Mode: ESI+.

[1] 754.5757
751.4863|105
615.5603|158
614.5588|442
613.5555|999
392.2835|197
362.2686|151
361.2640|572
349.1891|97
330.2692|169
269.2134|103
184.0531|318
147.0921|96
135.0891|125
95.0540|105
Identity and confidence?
Mass differences fit C2H8NO4P to 613.5555. Best ion formula, uncertain: C43H81NO7P+. tR 527 s.

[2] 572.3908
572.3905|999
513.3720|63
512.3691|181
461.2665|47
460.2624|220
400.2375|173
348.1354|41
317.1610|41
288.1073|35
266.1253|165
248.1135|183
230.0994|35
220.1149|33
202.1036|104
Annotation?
Mass differences fit C2H4O2 to 512.3691. tR 533 s.

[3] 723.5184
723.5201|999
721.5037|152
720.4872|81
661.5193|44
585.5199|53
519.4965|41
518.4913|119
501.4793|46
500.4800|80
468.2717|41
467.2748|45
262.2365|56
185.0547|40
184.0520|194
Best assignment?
Not annotated. tR 538 s.

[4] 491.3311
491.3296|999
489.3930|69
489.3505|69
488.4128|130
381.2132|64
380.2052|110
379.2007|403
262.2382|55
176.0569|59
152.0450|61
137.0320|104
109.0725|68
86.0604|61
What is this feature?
Fragments with one fitting formula: 152.0450 C6H6N3O2+, 86.0604 C4H8NO+. tR 540 s.

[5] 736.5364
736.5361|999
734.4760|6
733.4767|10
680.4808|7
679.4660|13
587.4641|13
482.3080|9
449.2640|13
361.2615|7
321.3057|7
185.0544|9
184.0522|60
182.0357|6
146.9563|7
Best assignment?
Likely the lipid HexCer 34:2;O3 (C40H75NO9, [M+Na]+). Another ion of the same compound would help confirm this. tR 542 s.

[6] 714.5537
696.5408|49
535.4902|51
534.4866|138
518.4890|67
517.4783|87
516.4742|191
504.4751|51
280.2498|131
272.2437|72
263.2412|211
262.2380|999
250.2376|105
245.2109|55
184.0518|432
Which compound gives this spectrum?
Assigned ions: 696.5408 C40H74NO8+, 534.4866 C34H64NO3+, 262.2380 C14H32NO3+, 245.2109 C14H29O3+. Likely the lipid HexCer 34:2;O3 (C40H75NO9, [M+H]+). tR 542 s.

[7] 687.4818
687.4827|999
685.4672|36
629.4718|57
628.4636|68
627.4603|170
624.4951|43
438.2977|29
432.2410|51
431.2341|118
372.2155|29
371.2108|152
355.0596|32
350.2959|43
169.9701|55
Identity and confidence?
Mass differences fit C2H4O2 to 627.4603. Best ion formula, uncertain: C39H68NaO8+. tR 548 s.

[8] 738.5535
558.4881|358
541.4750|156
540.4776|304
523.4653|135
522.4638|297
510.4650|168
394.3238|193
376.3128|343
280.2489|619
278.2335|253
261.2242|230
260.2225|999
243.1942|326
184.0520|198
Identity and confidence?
Mass differences fit C6H12O6 to 558.4881. tR 549 s.

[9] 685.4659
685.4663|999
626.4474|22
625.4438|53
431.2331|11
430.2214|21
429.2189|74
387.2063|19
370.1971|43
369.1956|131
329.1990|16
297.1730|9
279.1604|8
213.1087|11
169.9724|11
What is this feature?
Mass differences fit C2H4O2 to 625.4438. Best ion formula, uncertain: C39H66NaO8+. This scan alone may not settle the call. tR 552 s.

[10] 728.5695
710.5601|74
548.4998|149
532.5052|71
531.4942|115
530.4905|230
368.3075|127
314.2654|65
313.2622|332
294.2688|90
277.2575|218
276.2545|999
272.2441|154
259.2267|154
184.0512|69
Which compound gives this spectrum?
Best ion formula, uncertain: C41H78NO9+. This scan alone may not settle the call. tR 556 s.

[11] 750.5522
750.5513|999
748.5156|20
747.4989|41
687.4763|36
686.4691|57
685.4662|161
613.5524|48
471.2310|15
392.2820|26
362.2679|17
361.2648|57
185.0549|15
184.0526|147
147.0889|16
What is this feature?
Best ion formula, uncertain: C41H77NNaO9+. Another ion of the same compound would help confirm this. tR 556 s.

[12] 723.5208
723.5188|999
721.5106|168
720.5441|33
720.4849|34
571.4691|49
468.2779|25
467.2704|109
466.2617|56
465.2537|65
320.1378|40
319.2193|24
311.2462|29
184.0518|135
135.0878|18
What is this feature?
Unknown. tR 567 s.

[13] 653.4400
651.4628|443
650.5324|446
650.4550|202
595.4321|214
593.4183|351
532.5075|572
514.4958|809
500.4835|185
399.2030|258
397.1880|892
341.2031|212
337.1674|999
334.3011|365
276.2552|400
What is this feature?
Mass differences fit C2H4O2 to 593.4183. tR 572 s.

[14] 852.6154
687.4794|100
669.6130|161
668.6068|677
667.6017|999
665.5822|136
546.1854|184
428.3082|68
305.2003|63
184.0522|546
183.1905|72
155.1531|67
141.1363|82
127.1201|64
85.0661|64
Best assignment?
Fragments: 667.6017 C45H79O3+, 665.5822 C38H82O6P+. Best ion formula, uncertain: C48H87NO9P+. tR 579 s.

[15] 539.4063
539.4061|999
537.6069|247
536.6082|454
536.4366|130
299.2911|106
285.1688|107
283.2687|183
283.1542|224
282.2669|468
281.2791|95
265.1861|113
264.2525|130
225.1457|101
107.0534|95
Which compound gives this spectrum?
Unassigned. tR 580 s.

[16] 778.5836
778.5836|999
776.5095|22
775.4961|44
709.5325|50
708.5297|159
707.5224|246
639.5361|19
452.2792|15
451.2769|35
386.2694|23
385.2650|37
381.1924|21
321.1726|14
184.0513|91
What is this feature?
Best ion formula, uncertain: C43H81NNaO9+. Another ion of the same compound would help confirm this. tR 594 s.

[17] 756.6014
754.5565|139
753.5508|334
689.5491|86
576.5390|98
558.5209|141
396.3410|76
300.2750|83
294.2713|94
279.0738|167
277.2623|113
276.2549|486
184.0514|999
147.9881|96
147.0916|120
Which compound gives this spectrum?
Best ion formula, uncertain: C43H82NO9+. This scan alone may not settle the call. tR 595 s.

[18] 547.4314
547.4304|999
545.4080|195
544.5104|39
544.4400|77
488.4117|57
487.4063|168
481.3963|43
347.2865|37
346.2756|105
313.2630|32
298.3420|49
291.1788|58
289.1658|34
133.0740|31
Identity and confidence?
Not annotated. tR 596 s.

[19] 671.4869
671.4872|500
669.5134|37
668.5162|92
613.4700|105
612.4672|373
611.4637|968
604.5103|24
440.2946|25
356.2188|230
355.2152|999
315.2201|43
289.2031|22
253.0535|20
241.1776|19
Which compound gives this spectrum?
Mass differences fit C2H4O2 to 611.4637. Best ion formula, uncertain: C39H68NaO7+. tR 599 s.

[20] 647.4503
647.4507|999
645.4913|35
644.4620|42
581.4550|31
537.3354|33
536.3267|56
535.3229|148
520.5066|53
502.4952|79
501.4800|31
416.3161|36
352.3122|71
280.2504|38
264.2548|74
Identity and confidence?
Best ion formula, uncertain: C36H64NaO8+. This scan alone may not settle the call. tR 601 s.

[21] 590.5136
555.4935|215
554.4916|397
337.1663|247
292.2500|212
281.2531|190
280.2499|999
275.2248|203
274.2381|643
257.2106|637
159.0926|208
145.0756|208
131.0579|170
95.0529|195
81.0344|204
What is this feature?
Mass differences fit 2 H2O to 554.4916. Fragments with one fitting formula: 145.0756 C9H9N2+. tR 603 s.

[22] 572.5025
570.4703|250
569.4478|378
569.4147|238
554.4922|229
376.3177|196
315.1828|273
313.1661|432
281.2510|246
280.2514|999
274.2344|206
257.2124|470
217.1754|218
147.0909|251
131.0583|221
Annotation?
Mass differences fit H2O to 554.4922. tR 603 s.

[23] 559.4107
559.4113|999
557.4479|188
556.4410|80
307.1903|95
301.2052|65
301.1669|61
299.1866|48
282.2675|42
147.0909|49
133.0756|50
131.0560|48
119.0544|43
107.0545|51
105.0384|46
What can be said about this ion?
Fragments with one fitting formula: 133.0756 C8H9N2+. tR 607 s.

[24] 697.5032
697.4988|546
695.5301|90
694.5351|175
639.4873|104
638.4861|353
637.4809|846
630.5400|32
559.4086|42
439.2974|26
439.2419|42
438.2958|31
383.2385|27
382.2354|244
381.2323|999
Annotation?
Mass differences fit C2H4O2 to 637.4809. Best ion formula, uncertain: C41H70NaO7+. tR 609 s.

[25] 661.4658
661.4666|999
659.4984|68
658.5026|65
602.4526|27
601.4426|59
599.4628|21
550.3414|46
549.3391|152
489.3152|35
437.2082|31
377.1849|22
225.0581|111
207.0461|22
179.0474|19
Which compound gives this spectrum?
Mass differences fit C2H4O2 to 601.4426. Fragments: 601.4426 C35H62NaO6+, 599.4628 C36H64NaO5+, 549.3391 C29H50NaO8+. Best ion formula, uncertain: C37H66NaO8+. tR 610 s.

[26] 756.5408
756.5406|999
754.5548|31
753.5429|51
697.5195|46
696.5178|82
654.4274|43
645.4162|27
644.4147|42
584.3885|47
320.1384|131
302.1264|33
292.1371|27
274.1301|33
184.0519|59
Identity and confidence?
Mass differences fit C2H4O2 to 696.5178. tR 616 s.

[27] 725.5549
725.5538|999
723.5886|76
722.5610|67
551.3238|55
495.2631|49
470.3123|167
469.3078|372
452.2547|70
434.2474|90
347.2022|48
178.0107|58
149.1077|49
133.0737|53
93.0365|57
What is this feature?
Fragments with one fitting formula: 149.1077 C9H13N2+. tR 627 s.

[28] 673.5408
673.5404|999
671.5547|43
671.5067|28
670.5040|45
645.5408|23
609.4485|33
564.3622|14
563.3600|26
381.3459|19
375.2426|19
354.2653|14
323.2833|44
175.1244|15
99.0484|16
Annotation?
Best ion formula, uncertain: C42H73O6+. This scan alone may not settle the call. tR 629 s.

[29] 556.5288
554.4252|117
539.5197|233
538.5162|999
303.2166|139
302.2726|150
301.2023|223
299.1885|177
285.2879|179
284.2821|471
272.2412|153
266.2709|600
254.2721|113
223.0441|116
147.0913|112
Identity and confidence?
Mass differences fit H2O to 538.5162. Fragments with one fitting formula: 147.0913 C9H11N2+. tR 629 s.

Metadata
Organism or sample type: Sarcophyton glaucum
Acquired on: maXis
Latitude and longitude as deposited: 7.54 N, 134.47 E
Material: soft coral tissue, dried
Extract: dichloromethane-methanol (1:1)
Method: C18 reverse phase, ESI positive, maXis
Genotype: clade F
Dataset: Sarcophyton coral samples from Palau
Repository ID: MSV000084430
